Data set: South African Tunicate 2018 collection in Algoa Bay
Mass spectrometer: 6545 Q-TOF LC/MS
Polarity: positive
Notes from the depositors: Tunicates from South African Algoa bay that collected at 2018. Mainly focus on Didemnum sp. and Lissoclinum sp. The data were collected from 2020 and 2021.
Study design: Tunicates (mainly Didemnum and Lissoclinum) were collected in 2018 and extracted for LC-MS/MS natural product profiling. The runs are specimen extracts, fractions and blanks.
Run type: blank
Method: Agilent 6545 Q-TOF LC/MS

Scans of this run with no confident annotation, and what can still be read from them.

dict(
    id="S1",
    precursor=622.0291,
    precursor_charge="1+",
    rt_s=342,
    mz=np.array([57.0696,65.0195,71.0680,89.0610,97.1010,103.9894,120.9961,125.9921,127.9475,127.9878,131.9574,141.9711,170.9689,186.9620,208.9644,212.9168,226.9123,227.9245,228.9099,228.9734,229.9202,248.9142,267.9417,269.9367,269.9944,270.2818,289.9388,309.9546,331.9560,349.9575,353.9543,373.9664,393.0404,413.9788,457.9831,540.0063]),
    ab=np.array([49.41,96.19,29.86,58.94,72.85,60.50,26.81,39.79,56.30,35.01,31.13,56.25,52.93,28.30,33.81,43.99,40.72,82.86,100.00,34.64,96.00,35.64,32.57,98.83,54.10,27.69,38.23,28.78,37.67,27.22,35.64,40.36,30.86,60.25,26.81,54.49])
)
Low-mass fragments fit 97.1010 C7H13+, 57.0696 C4H9+.

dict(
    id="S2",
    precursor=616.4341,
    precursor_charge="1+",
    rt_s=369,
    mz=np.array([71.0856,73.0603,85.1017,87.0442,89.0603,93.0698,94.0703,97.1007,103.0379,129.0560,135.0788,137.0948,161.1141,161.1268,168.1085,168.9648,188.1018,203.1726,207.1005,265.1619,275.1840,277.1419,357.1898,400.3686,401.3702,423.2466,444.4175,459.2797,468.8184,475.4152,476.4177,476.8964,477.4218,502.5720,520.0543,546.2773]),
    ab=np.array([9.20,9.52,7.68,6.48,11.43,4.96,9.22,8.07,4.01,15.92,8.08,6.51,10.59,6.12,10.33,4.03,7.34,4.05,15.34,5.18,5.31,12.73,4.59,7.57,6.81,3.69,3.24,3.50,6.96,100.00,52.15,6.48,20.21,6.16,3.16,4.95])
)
Ion formula probably C33H63NO7P+.
Fragment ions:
- m/z 71.0856 C5H11+
- m/z 85.1017 C6H13+
- m/z 87.0442 C4H7O2+
- m/z 93.0698 C7H9+
- m/z 97.1007 C7H13+
- m/z 103.0379 C4H7O3+
- m/z 207.1005 C12H15O3+
- m/z 277.1419 C16H21O4+
- m/z 475.4152 C31H55O3+

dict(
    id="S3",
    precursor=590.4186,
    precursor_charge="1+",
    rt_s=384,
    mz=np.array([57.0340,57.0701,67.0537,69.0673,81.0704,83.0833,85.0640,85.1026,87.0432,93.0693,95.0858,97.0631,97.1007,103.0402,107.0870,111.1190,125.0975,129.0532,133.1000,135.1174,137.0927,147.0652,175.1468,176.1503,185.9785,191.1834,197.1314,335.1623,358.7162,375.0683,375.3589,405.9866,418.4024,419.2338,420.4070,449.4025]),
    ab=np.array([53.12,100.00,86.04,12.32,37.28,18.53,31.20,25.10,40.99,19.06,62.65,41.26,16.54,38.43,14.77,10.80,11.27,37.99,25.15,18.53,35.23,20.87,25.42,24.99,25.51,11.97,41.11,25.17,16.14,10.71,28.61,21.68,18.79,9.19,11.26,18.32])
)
Likely formula C31H60NO7P ([M+H]+, ion C31H61NO7P+). A better scan would help confirm this.
Fragment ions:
- m/z 57.0340 C3H5O+
- m/z 57.0701 C4H9+
- m/z 67.0537 C5H7+
- m/z 81.0704 C6H9+
- m/z 85.0640 C5H9O+
- m/z 87.0432 C4H7O2+
- m/z 93.0693 C7H9+
- m/z 95.0858 C7H11+
- m/z 97.1007 C7H13+
- m/z 135.1174 C10H15+
- m/z 147.0652 C6H11O4+
- m/z 197.1314 C15H17+
- m/z 335.1623 C15H28O6P+
- m/z 418.4024 C28H52NO+

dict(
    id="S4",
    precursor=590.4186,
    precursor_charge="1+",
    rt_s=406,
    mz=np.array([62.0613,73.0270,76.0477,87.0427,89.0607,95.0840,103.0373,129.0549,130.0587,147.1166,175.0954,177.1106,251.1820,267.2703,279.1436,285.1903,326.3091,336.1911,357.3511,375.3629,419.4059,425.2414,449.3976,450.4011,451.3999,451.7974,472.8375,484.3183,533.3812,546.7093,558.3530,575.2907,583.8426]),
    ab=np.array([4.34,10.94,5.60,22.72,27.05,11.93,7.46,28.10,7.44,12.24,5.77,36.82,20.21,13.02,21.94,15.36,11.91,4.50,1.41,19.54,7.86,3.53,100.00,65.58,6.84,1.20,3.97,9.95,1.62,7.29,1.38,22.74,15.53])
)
Precursor loses C2H8NO4P to 449.3976. Low-mass fragments fit 147.1166 C11H15+, 129.0549 C6H9O3+.

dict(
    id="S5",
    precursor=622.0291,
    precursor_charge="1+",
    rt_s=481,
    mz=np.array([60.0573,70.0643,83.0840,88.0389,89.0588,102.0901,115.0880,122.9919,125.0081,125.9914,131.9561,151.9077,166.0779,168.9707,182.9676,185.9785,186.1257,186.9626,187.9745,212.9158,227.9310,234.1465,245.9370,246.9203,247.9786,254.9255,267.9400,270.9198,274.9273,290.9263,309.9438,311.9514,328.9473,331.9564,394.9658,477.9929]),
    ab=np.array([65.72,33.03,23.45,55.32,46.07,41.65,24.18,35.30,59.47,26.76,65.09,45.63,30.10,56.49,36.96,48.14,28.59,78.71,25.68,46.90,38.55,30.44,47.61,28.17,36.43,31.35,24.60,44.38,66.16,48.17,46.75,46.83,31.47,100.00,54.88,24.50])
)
Low-mass fragments fit 89.0588 C4H9O2+, 88.0389 C3H6NO2+, 70.0643 C4H8N+. Possible markers: 89.0588 (polyethylene glycol unit), 70.0643 (proline immonium).

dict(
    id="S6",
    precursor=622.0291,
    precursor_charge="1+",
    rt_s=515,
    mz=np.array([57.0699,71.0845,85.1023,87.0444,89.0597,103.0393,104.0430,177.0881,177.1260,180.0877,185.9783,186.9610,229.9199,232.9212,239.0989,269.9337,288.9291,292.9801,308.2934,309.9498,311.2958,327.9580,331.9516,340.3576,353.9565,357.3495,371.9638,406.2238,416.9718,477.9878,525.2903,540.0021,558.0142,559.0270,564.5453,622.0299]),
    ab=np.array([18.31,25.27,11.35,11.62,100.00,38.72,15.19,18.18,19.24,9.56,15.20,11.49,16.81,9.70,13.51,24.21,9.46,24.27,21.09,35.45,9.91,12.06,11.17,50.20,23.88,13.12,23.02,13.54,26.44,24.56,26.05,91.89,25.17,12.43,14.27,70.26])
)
Precursor loses CH2O2 + H2O to 558.0142. Low-mass fragments fit 103.0393 C4H7O3+, 89.0597 C4H9O2+, 87.0444 C4H7O2+, 57.0699 C4H9+. Possible markers: 89.0597 (polyethylene glycol unit).

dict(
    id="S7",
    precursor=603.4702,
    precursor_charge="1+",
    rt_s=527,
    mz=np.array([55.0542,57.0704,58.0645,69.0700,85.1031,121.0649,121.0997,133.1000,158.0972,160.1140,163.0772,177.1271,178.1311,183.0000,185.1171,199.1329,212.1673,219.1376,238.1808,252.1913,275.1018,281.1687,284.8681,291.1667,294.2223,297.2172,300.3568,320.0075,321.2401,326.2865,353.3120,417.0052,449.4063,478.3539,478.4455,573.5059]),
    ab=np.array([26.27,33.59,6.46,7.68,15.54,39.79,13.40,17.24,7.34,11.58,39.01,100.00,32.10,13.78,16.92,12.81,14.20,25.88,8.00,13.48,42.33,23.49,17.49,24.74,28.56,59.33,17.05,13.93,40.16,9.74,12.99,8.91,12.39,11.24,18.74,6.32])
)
Low-mass fragments fit 158.0972 C11H12N+, 121.0649 C8H9O+, 69.0700 C5H9+, 58.0645 C3H8N+, 57.0704 C4H9+, 55.0542 C4H7+.

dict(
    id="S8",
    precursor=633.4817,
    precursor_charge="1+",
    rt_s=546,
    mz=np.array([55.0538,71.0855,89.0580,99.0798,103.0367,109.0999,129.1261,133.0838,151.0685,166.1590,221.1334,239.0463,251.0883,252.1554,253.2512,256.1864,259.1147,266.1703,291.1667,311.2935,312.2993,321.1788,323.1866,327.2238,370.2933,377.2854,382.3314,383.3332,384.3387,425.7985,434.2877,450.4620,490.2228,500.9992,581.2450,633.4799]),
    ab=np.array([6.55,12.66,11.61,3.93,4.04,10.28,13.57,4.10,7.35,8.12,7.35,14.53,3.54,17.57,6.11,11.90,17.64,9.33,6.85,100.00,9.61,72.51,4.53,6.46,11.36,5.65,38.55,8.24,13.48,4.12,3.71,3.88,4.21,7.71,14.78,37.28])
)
Low-mass fragments fit 166.1590 C11H20N+, 71.0855 C5H11+, 55.0538 C4H7+.

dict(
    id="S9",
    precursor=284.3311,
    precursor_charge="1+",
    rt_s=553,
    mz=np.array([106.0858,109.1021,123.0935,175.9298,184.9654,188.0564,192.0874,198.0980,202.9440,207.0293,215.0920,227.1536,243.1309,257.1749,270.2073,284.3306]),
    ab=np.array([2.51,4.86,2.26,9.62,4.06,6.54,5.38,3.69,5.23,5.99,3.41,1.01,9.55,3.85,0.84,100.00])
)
Composition C19H42N+; not identified further. A better scan would help confirm this.

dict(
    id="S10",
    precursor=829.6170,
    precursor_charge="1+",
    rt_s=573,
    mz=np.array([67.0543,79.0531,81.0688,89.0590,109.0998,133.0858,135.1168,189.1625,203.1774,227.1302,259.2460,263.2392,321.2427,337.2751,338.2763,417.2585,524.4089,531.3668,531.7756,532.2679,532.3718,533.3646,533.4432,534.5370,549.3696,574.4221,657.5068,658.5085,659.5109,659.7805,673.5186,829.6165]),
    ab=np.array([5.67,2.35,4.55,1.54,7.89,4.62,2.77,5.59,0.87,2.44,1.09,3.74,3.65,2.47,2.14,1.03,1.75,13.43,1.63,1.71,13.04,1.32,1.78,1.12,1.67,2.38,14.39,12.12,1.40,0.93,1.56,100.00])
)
Low-mass fragments fit 135.1168 C10H15+, 89.0590 C4H9O2+, 67.0543 C5H7+.

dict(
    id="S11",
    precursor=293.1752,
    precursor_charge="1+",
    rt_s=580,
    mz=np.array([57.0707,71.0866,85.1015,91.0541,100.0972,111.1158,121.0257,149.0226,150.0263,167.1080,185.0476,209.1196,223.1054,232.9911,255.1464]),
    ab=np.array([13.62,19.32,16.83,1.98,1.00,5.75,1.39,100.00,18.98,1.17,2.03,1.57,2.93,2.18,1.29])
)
[M+H]+ of C17H24O4; a weak lead is 2-nonoxycarbonylbenzoic acid, CCCCCCCCCOC(=O)c1ccccc1C(=O)O or something close to it.
Possible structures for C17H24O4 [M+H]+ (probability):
- monoisononyl phthalate, CC(C)CCCCCCOC(=O)c1ccccc1C(=O)O, p=18%
- 2-nonoxycarbonylbenzoic acid, CCCCCCCCCOC(=O)c1ccccc1C(=O)O, p=17%
- not listed, p=65%
Fragment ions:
- m/z 57.0707 C4H9+
- m/z 85.1015 C6H13+
- m/z 111.1158 C8H15+
- m/z 149.0226 C8H5O3+

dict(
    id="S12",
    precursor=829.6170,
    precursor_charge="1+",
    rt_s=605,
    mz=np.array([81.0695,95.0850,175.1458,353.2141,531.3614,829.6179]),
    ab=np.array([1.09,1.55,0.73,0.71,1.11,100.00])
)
Likely siloxane background ion. A better scan would help confirm this.

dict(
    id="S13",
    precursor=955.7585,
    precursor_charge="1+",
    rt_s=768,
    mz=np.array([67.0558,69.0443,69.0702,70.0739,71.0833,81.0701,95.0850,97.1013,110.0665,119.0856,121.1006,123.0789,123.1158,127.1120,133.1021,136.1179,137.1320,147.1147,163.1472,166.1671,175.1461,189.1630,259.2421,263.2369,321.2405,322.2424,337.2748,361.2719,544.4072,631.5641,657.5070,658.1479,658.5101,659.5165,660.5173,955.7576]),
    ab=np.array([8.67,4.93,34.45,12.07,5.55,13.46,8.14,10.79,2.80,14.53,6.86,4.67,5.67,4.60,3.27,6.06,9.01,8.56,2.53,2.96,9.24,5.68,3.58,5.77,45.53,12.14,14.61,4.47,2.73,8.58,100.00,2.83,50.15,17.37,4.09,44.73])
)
Ion formula probably C57H104NaO9+.
Fragment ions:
- m/z 69.0702 C5H9+
- m/z 81.0701 C6H9+
- m/z 95.0850 C7H11+
- m/z 97.1013 C7H13+
- m/z 119.0856 C9H11+
- m/z 121.1006 C9H13+
- m/z 123.0789 C6H12NaO+
- m/z 123.1158 C9H15+
- m/z 127.1120 C8H15O+
- m/z 137.1320 C10H17+
- m/z 189.1630 C14H21+
- m/z 263.2369 C18H31O+
- m/z 337.2748 C21H37O3+
- m/z 955.7576 C57H104NaO9+ precursor

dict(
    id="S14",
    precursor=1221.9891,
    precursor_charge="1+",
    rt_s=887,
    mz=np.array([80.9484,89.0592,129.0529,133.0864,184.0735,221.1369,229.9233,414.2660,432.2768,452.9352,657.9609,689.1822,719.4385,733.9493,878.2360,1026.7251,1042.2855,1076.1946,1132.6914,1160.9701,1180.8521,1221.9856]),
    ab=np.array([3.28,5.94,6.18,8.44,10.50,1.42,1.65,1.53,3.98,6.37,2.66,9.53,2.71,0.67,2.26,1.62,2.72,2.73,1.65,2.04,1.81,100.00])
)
Low-mass fragments fit 133.0864 C6H13O3+, 89.0592 C4H9O2+. Possible markers: 133.0864 (polyethylene glycol unit), 89.0592 (polyethylene glycol unit).

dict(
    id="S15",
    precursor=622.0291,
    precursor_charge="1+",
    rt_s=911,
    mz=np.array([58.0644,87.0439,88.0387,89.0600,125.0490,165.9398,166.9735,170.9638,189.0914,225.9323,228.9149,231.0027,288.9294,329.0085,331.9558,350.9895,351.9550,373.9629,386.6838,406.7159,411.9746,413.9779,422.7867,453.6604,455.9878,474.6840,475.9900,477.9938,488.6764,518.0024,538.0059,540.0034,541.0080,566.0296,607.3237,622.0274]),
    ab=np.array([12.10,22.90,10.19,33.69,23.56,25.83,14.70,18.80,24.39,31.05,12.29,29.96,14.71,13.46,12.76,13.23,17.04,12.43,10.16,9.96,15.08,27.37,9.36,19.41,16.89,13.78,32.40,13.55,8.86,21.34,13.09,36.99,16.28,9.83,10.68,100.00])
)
Low-mass fragments fit 89.0600 C4H9O2+, 88.0387 C3H6NO2+, 87.0439 C4H7O2+, 58.0644 C3H8N+. Possible markers: 89.0600 (polyethylene glycol unit).
